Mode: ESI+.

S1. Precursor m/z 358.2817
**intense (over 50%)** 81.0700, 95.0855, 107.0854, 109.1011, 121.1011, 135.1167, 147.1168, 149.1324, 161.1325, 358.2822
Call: By mass alone: 161.1325 C12H17+, 149.1324 C11H17+, 147.1168 C11H15+, 135.1167 C10H15+, 109.1011 C8H13+, 107.0854 C8H11+, 95.0855 C7H11+, 81.0700 C6H9+. RT = 4.7 min

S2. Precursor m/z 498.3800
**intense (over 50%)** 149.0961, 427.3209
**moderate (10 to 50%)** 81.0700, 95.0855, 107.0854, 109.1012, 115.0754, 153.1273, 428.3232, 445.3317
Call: [M+NH4]+ of C28H48O6; a weak lead is Brassinolide, CC(C)C(C)C(O)C(O)C(C)C1CCC2C3COC(=O)C4CC(O)C(O)CC4(C)C3CCC12C or something close to it. Confidence 0.60. RT = 4.7 min.
Peaks: m/z 445.3317 C28H45O4+ (loss of 2 H2O + NH3) | m/z 427.3209 C28H43O3+ (loss of H9NO3) | m/z 153.1273 C10H17O+ | m/z 149.0961 C10H13O+ | m/z 115.0754 C6H11O2+ | m/z 109.1012 C8H13+ | m/z 107.0854 C8H11+ | m/z 95.0855 C7H11+ | m/z 81.0700 C6H9+
Possible structures for C28H48O6 [M+NH4]+ (probability): Brassinolide, CC(C)C(C)C(O)C(O)C(C)C1CCC2C3COC(=O)C4CC(O)C(O)CC4(C)C3CCC12C, p=36% | other, p=64%

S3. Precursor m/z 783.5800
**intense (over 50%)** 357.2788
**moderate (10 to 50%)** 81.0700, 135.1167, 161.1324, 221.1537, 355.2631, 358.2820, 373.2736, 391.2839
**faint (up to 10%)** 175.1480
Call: Best ion formula, uncertain: C48H79O8+. Confidence 0.58. RT = 4.5 min.
Peaks: m/z 391.2839 C24H39O4+ | m/z 373.2736 C24H37O3+ | m/z 357.2788 C24H37O2+ | m/z 355.2631 C24H35O2+ | m/z 221.1537 C14H21O2+ | m/z 175.1480 C13H19+ | m/z 161.1324 C12H17+ | m/z 135.1167 C10H15+ | m/z 81.0700 C6H9+
Possible structures for C48H78O8 [M+H]+ (probability): CC(CCC(=O)O)C1CCC2C3C(O)CC4CC(OC(=O)CCC(C)C5CCC6C7C(O)CC8CC(O)CCC8(C)C7CC(O)C56C)CCC4(C)C3CCC12C, p=8% | CC(CCC(=O)OC1CCC2(C)C(C1)CC(O)C1C2CC(O)C2(C)C(C(C)CCC(=O)O)CCC12)C1CCC2C3CCC4CC(O)CCC4(C)C3CC(O)C12C, p=3% | other, p=89%

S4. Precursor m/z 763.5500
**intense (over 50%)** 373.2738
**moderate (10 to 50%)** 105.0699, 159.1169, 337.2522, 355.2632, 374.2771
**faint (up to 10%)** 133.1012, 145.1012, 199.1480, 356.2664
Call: By mass alone: 159.1169 C12H15+, 145.1012 C11H13+, 105.0699 C8H9+. RT = 4.6 min

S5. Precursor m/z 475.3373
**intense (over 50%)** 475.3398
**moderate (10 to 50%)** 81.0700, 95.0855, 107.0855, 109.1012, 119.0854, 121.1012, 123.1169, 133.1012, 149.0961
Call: Best ion formula, uncertain: C29H47O5+. Confidence 0.76. RT = 4.4 min.
Peaks: m/z 475.3398 precursor | m/z 149.0961 C10H13O+ | m/z 123.1169 C9H15+ | m/z 119.0854 C9H11+ | m/z 109.1012 C8H13+ | m/z 107.0855 C8H11+ | m/z 95.0855 C7H11+ | m/z 81.0700 C6H9+

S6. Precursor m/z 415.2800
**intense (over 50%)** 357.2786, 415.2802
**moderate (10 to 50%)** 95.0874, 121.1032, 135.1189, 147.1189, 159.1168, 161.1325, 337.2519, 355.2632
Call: [M+Na]+ of C24H40O4; a weak lead is Hyodeoxycholic acid, CC(CCC(=O)O)C1CCC2C3CC(O)C4CC(O)CCC4(C)C3CCC12C or something close to it. Likely class: Steroids and steroid derivatives. This ion alone may not settle the call. Confidence 0.61. RT = 4.7 min.
Peaks: m/z 415.2802 precursor | m/z 161.1325 C12H17+ | m/z 159.1168 C12H15+

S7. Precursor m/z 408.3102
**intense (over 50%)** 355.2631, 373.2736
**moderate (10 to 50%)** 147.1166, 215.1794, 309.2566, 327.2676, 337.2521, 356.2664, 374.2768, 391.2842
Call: [M+NH4]+ of C24H38O4; best candidate, uncertain: 12-Ketolithocholic acid, CC(CCC(=O)O)C1CCC2C3CCC4CC(O)CCC4(C)C3CC(=O)C12C. Likely class: Steroids and steroid derivatives. Confidence 0.57. RT = 4.5 min.
Peaks: m/z 391.2842 C24H39O4+ (loss of NH3) | m/z 373.2736 C24H37O3+ (loss of H2O + NH3) | m/z 355.2631 C24H35O2+ (loss of 2 H2O + NH3) | m/z 337.2521 C24H33O+ (loss of H9NO3) | m/z 327.2676 C23H35O+ (loss of CH7NO3) | m/z 309.2566 C23H33+ (loss of CH9NO4) | m/z 215.1794 C16H23+ (loss of C8H19NO4) | m/z 147.1166 C11H15+
Possible structures for C24H38O4 [M+NH4]+ (probability): 12-Ketolithocholic acid, CC(CCC(=O)O)C1CCC2C3CCC4CC(O)CCC4(C)C3CC(=O)C12C, p=57% | 7beta-Hydroxy-12-oxo-5beta-cholan-24-oic Acid, CC(CCC(=O)O)C1CCC2C3C(O)CC4CCCCC4(C)C3CC(=O)C12C, p=7% | 3a,7k-chenodeoxy-cholic-acid, CC(CCC(=O)O)C1CCC2C3C(=O)CC4CC(O)CCC4(C)C3CCC12C, p=6% | other, p=30%

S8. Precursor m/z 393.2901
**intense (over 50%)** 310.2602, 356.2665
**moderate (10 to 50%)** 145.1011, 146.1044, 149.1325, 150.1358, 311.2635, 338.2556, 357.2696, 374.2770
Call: By mass alone: 149.1325 C11H17+, 145.1011 C11H13+. RT = 4.7 min

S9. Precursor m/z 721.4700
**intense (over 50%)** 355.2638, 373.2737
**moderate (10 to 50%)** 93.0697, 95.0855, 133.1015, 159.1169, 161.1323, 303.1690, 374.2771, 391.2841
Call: By mass alone: 161.1323 C12H17+, 159.1169 C12H15+, 95.0855 C7H11+, 93.0697 C7H9+. RT = 4.6 min

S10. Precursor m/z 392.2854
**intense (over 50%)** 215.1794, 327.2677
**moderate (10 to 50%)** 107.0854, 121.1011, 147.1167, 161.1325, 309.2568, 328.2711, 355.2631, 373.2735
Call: Best ion formula, uncertain: C24H39O4+. What was isolated is the M+1 isotope of that ion. Confidence 0.82. RT = 4.5 min

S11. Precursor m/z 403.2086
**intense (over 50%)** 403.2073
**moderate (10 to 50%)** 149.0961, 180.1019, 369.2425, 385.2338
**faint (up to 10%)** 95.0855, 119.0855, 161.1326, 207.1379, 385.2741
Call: Best ion formula, uncertain: C21H32NaO6+. This scan alone may not settle the call. Confidence 0.68. RT = 4.6 min.
Peaks: m/z 403.2073 precursor | m/z 207.1379 C13H19O2+ (loss of C8H13NaO4) | m/z 161.1326 C12H17+ | m/z 149.0961 C10H13O+ | m/z 119.0855 C9H11+ | m/z 95.0855 C7H11+

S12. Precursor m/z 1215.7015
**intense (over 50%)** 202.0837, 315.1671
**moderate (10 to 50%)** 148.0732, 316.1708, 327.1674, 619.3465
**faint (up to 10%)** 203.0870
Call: Best ion formula, uncertain: C66H96N8NaO12+. Likely class: Tetrapyrroles and derivatives. Confidence 0.88. RT = 4.5 min.
Peaks: m/z 148.0732 C7H11NNaO+
Possible structures for C33H48N4O6 [2M+Na]+ (probability): Stercobilinogen, CCC1C(=O)NC(Cc2[nH]c(Cc3[nH]c(CC4NC(=O)C(C)C4CC)c(C)c3CCC(=O)O)c(CCC(=O)O)c2C)C1C, p=30% | other, p=70%

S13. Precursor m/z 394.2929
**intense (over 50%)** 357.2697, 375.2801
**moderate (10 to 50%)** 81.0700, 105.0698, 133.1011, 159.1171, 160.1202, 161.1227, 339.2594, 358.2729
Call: By mass alone: 159.1171 C12H15+, 105.0698 C8H9+, 81.0700 C6H9+. RT = 4.6 min

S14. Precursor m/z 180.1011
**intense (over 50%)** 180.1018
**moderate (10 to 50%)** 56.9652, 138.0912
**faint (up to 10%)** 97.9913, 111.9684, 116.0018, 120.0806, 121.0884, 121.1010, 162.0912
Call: Composition C10H14NO2+; not identified further. Confidence 0.99. RT = 4.5 min.
Peaks: m/z 180.1018 precursor | m/z 162.0912 C10H12NO+ (loss of H2O) | m/z 138.0912 C8H12NO+ (loss of C2H2O) | m/z 120.0806 C8H10N+ (loss of C2H4O2)

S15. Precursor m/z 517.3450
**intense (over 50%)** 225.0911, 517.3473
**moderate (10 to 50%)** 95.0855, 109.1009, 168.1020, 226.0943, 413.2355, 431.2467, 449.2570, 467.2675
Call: By mass alone: 109.1009 C8H13+, 95.0855 C7H11+. Ranked ion formulas (unconfirmed): C33H45N2O3+, score 0.12. RT = 4.7 min

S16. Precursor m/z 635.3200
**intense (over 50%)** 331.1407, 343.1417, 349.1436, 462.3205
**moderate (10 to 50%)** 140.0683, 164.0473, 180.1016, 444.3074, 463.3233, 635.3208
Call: No annotation. RT = 4.5 min

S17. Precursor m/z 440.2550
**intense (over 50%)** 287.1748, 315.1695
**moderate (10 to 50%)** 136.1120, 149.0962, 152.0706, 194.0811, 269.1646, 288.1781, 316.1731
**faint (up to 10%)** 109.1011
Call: By mass alone: 136.1120 C9H14N+, 109.1011 C8H13+. RT = 4.4 min

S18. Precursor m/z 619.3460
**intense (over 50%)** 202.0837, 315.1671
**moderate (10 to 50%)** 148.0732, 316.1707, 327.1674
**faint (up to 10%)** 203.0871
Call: Likely Stercobilinogen, CCC1C(=O)NC(Cc2[nH]c(Cc3[nH]c(CC4NC(=O)C(C)C4CC)c(C)c3CCC(=O)O)c(CCC(=O)O)c2C)C1C (C33H48N4O6, [M+Na]+). Confidence 0.77. RT = 4.5 min.
Peaks: m/z 148.0732 C7H11NNaO+
Possible structures for C33H48N4O6 [M+Na]+ (probability): Stercobilinogen, CCC1C(=O)NC(Cc2[nH]c(Cc3[nH]c(CC4NC(=O)C(C)C4CC)c(C)c3CCC(=O)O)c(CCC(=O)O)c2C)C1C, p=77% | other, p=23%

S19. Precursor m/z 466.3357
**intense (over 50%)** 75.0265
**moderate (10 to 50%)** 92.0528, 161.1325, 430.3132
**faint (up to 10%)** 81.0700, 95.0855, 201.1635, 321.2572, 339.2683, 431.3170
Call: [M+H]+ of C27H47NO3S; a weak lead is CSCCNC(=O)CCC(C)C1CCC2C3CCC4CC(O)CCC4(C)C3CC(O)C12C or something close to it. Likely class: Steroids and steroid derivatives. This scan alone may not settle the call. Confidence 0.52. RT = 4.6 min.
Peaks: m/z 430.3132 C27H44NOS+ (loss of 2 H2O) | m/z 339.2683 C24H35O+ (loss of C3H13NO2S) | m/z 321.2572 C24H33+ (loss of C3H15NO3S) | m/z 201.1635 C15H21+ | m/z 161.1325 C12H17+ | m/z 95.0855 C7H11+ | m/z 92.0528 C3H10NS+ | m/z 81.0700 C6H9+ | m/z 75.0265 C3H7S+
Possible structures for C27H47NO3S [M+H]+ (probability): CSCCNC(=O)CCC(C)C1CCC2C3CCC4CC(O)CCC4(C)C3CC(O)C12C, p=39% | CSCCNC(=O)CCC(C)C1CCC2C3C(O)CC4CC(O)CCC4(C)C3CCC12C, p=17% | other, p=44%

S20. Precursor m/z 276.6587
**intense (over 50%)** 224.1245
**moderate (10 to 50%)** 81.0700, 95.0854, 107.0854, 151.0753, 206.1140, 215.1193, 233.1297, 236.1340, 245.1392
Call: Unassigned. RT = 4.8 min

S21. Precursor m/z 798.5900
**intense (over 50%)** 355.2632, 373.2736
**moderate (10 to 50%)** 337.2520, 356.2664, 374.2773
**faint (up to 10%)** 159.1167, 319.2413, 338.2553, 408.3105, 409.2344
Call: [2M+NH4]+ of C24H38O4; a weak lead is 7alpha-hydroxy-3-oxo-5beta-cholan-24-oate, CC(CCC(=O)O)C1CCC2C3C(O)CC4CC(=O)CCC4(C)C3CCC12C or something close to it. Likely class: Steroids and steroid derivatives. This ion alone may not settle the call. Confidence 0.62. RT = 4.6 min.
Peaks: m/z 409.2344 C26H33O4+ | m/z 408.3105 C24H42NO4+ | m/z 373.2736 C24H37O3+ | m/z 355.2632 C24H35O2+ | m/z 337.2520 C24H33O+ | m/z 319.2413 C24H31+ | m/z 159.1167 C12H15+

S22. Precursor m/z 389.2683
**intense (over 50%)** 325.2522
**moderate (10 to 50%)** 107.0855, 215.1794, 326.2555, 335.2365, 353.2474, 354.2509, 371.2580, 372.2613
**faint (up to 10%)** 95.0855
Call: [M+H]+ of C24H36O4; a weak lead is 3,12-Diketocholanic acid, CC(CCC(=O)O)C1CCC2C3CCC4CC(=O)CCC4(C)C3CC(=O)C12C or something close to it. Likely class: Steroids and steroid derivatives. Confidence 0.52. RT = 4.7 min.
Peaks: m/z 371.2580 C24H35O3+ (loss of H2O) | m/z 353.2474 C24H33O2+ (loss of 2 H2O) | m/z 335.2365 C24H31O+ (loss of 3 H2O) | m/z 325.2522 C23H33O+ (loss of CH2O2 + H2O) | m/z 215.1794 C16H23+ (loss of C8H14O4) | m/z 107.0855 C8H11+ | m/z 95.0855 C7H11+
Possible structures for C24H36O4 [M+H]+ (probability): 3,12-Diketocholanic acid, CC(CCC(=O)O)C1CCC2C3CCC4CC(=O)CCC4(C)C3CC(=O)C12C, p=40% | 7,12-Dioxo-5beta-cholan-24-oic acid, CC(CCC(=O)O)C1CCC2C3C(=O)CC4CCCCC4(C)C3CC(=O)C12C, p=4% | other, p=56%

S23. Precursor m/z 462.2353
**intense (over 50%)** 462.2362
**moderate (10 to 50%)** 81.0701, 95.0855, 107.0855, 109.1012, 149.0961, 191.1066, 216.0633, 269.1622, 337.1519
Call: Best ion formula, uncertain: C21H36NO10+. This spectrum alone may not be enough to confirm it. Confidence 0.56. RT = 4.4 min.
Peaks: m/z 462.2362 precursor | m/z 269.1622 C14H23NO4+• | m/z 216.0633 C9H12O6+• | m/z 191.1066 C12H15O2+ | m/z 149.0961 C10H13O+ | m/z 109.1012 C8H13+ | m/z 107.0855 C8H11+ | m/z 95.0855 C7H11+ | m/z 81.0701 C6H9+

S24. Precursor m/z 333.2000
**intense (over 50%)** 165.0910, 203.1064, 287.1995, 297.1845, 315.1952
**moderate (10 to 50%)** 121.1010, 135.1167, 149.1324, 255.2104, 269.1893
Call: By mass alone: 149.1324 C11H17+, 135.1167 C10H15+. RT = 4.5 min

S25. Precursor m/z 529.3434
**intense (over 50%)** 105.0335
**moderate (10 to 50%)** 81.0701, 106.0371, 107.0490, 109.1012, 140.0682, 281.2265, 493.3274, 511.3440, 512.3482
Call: By mass alone: 109.1012 C8H13+, 81.0701 C6H9+. RT = 4.6 min

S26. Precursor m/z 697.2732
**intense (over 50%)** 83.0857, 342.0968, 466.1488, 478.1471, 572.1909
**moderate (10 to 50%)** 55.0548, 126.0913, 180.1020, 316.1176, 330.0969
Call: By mass alone: 83.0857 C6H11+, 55.0548 C4H7+. RT = 4.6 min

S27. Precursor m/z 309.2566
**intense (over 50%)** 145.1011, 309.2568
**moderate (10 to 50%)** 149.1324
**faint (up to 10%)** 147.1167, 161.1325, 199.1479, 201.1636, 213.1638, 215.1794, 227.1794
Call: Best ion formula, uncertain: C23H33+. May be an in-source fragment. Confidence 0.89. RT = 4.7 min.
Peaks: m/z 309.2568 precursor | m/z 227.1794 C17H23+ (loss of C6H10) | m/z 215.1794 C16H23+ (loss of C7H10) | m/z 213.1638 C16H21+ (loss of C7H12) | m/z 201.1636 C15H21+ (loss of C8H12) | m/z 199.1479 C15H19+ (loss of C8H14) | m/z 161.1325 C12H17+ (loss of C11H16) | m/z 149.1324 C11H17+ (loss of C12H16) | m/z 147.1167 C11H15+ (loss of C12H18) | m/z 145.1011 C11H13+ (loss of C12H20)

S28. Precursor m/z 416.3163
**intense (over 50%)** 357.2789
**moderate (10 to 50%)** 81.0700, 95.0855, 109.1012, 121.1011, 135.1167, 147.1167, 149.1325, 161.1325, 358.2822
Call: Best ion formula, uncertain: C26H42NO3+. Likely class: Steroids and steroid derivatives. This scan alone may not settle the call. Confidence 0.88. RT = 4.4 min.
Peaks: m/z 357.2789 C24H37O2+ (loss of C2H5NO) | m/z 161.1325 C12H17+ | m/z 149.1325 C11H17+ | m/z 147.1167 C11H15+ | m/z 135.1167 C10H15+ | m/z 109.1012 C8H13+ | m/z 95.0855 C7H11+ | m/z 81.0700 C6H9+

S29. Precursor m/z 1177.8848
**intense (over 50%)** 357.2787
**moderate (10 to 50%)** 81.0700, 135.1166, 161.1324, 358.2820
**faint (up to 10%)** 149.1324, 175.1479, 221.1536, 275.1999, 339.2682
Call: By mass alone: 161.1324 C12H17+, 149.1324 C11H17+, 135.1166 C10H15+, 81.0700 C6H9+. RT = 4.4 min

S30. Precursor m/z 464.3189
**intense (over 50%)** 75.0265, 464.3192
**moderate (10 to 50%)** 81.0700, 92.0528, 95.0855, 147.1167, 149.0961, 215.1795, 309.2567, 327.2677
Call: Likely formula C27H45NO3S ([M+H]+, ion C27H46NO3S+). Confidence 0.71. RT = 4.6 min.
Peaks: m/z 464.3192 precursor | m/z 327.2677 C23H35O+ (loss of C4H11NO2S) | m/z 309.2567 C23H33+ (loss of C4H13NO3S) | m/z 215.1795 C16H23+ | m/z 149.0961 C10H13O+ | m/z 147.1167 C11H15+ | m/z 95.0855 C7H11+ | m/z 92.0528 C3H10NS+ | m/z 81.0700 C6H9+ | m/z 75.0265 C3H7S+
Possible structures for C27H45NO3S [M+H]+ (probability): CSCCNC(=O)CCC(C)C1CCC2C3CCC4CC(O)CCC4(C)C3CC(=O)C12C (in silico), p=12% | other, p=88%

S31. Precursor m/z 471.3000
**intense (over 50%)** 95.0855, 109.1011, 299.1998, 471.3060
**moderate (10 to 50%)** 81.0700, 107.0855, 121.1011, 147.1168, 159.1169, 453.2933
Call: Ranked ion formulas (unconfirmed): C31H39N2O2+, score 0.51. If right, neutral C31H38N2O2, [M+H]+. If C31H39N2O2+: fragment formulas: 453.2933 C31H37N2O+, 299.1998 C20H27O2+, 159.1169 C12H15+, 147.1168 C11H15+, 109.1011 C8H13+, 107.0855 C8H11+, 95.0855 C7H11+, 81.0700 C6H9+. RT = 4.7 min

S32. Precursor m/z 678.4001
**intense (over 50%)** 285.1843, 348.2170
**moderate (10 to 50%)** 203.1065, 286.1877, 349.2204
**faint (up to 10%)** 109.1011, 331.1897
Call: Best ion formula, uncertain: C40H56NO8+. This ion alone may not settle the call. Confidence 0.60. RT = 4.6 min.
Peaks: m/z 348.2170 C20H30NO4+ | m/z 331.1897 C20H27O4+ | m/z 285.1843 C19H25O2+ | m/z 203.1065 C13H15O2+ | m/z 109.1011 C8H13+

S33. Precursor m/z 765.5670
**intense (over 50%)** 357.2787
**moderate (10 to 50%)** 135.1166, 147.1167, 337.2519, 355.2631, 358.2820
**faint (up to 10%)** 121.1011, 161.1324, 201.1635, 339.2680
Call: [M+H]+ of C48H76O7; a weak lead is CC(CCC(=O)OC1CCC2(C)C(C1)CC(O)C1C2CCC2(C)C(C(C)CCC(=O)O)CCC12)C1CCC2C3C(=O)CC4CC(O)CCC4(C)C3CCC12C or something close to it. Likely class: Steroids and steroid derivatives. This scan alone may not settle the call. Confidence 0.51. RT = 4.6 min.
Peaks: m/z 357.2787 C24H37O2+ | m/z 355.2631 C24H35O2+ | m/z 339.2680 C24H35O+ | m/z 337.2519 C24H33O+ | m/z 201.1635 C15H21+ | m/z 161.1324 C12H17+ | m/z 147.1167 C11H15+ | m/z 135.1166 C10H15+
Possible structures (probability): CC(CCC(=O)OC1CCC2(C)C(C1)CC(O)C1C2CCC2(C)C(C(C)CCC(=O)O)CCC12)C1CCC2C3C(=O)CC4CC(O)CCC4(C)C3CCC12C as [M+H]+, p=22% | CC(CCC(=O)O)C1CCC2C3C(O)CC4CC(OC(=O)CCC(C)C5CCC6C7C(O)CC8CC(O)CCC8(C)C7CC(O)C56C)CCC4(C)C3CCC12C as [M+H-H2O]+, p=7% | CC(CCC(=O)OC1CCC2(C)C(CCC3C2CC(O)C2(C)C(C(C)CCC(=O)O)CCC32)C1)C1CCC2C3CCC4CC(O)CCC4(C)C3CC(=O)C12C as [M+H]+, p=4% | other, p=67%

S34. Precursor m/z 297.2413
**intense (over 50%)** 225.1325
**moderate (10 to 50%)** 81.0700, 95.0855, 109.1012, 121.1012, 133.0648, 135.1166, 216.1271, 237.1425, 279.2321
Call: Composition C18H33O3+; not identified further. Confidence 0.91. RT = 4.7 min.
Peaks: m/z 279.2321 C18H31O2+ (loss of H2O) | m/z 135.1166 C10H15+ (loss of C8H18O3) | m/z 133.0648 C9H9O+ (loss of C9H24O2) | m/z 109.1012 C8H13+ (loss of C10H20O3) | m/z 95.0855 C7H11+ | m/z 81.0700 C6H9+

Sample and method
Source: Rattus norvegicus
MS platform: Q Exactive
Preparation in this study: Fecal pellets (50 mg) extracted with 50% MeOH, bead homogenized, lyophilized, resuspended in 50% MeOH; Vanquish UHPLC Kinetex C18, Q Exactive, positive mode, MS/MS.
This injection: material: feces
Project: ONR RatStudy
Accession: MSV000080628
